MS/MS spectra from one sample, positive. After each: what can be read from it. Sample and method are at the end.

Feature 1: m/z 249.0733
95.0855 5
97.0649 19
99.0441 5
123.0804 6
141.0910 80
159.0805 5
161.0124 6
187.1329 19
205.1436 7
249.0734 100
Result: Ion C11H14NaO5+, likely [M+Na]+ of C11H14O5; structure open. This scan alone may not settle the call. Confidence 0.71. Retention 2.0 min.
Peak formulas, by exact mass: 95.0855 = C7H11+; 97.0649 = C6H9O+; 99.0441 = C5H7O2+; 123.0804 = C8H11O+; 141.0910 = C8H13O2+; 249.0734 = precursor

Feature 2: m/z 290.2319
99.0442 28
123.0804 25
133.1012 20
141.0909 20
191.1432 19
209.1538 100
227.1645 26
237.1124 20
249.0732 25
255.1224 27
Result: Ion C15H32NO4+, likely [M+NH4]+ of C15H28O4; structure open. Confidence 0.80. Retention 2.0 min.
Peak formulas, by exact mass: 99.0442 = C5H7O2+; 123.0804 = C8H11O+; 133.1012 = C10H13+; 141.0909 = C8H13O2+; 191.1432 = C13H19O+; 209.1538 = C13H21O2+; 227.1645 = C13H23O3+

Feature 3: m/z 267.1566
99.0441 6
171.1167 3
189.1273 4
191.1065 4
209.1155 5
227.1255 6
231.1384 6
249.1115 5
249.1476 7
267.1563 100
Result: Tentative composition C13H24NaO4+. This scan alone may not settle the call. Confidence 0.81. Retention 2.0 min.
Peak formulas, by exact mass: 99.0441 = C5H7O2+; 171.1167 = C13H15+; 189.1273 = C13H17O+; 209.1155 = C10H18NaO3+; 227.1255 = C10H20NaO4+; 267.1563 = precursor

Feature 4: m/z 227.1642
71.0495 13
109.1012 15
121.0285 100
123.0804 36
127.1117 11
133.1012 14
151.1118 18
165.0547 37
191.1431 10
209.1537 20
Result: Ion C13H23O3+, likely [M+H]+ of C13H22O3; structure open. Retention 2.0 min.

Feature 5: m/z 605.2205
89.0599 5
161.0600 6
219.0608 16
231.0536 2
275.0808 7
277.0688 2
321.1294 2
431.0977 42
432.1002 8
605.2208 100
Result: Ion formula C28H38NaO13+; adduct and structure open. This scan alone may not settle the call. Retention 2.0 min.

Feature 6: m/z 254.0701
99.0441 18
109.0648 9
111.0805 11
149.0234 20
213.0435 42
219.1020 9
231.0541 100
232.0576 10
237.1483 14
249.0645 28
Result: Reads as metal adduct ion. Confidence 0.54. Retention 2.0 min.

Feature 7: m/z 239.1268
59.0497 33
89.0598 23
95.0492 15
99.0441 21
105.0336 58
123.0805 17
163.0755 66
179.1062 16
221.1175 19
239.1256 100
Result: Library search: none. Tentative formulas, best first: C13H19O4+ 0.86. The first would be C13H18O4 as [M+H]+. Under C13H19O4+: fragments: 221.1175 C13H17O3+, 179.1062 C11H15O2+, 163.0755 C10H11O2+, 123.0805 C8H11O+, 105.0336 C7H5O+, 99.0441 C5H7O2+, 95.0492 C6H7O+, 89.0598 C4H9O2+, 59.0497 C3H7O+. Neutral losses: H2O to 221.1175, C2H4O2 to 179.1062. Retention 2.0 min.

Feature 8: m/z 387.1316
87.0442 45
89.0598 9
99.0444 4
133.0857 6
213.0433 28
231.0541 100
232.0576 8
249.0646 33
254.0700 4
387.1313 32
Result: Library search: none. Formula: undetermined. Fragments with one fitting formula: 89.0598 C4H9O2+, 87.0442 C4H7O2+. Retention 2.0 min.

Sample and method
Species: Homo sapiens
Mass spectrometer: Q Exactive
Study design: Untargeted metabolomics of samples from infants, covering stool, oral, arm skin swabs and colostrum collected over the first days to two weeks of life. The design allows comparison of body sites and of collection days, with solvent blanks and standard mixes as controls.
Extract: ethanol-water (9:1)
Method: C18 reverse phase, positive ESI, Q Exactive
Time: day 4
Material: oral cavity swab
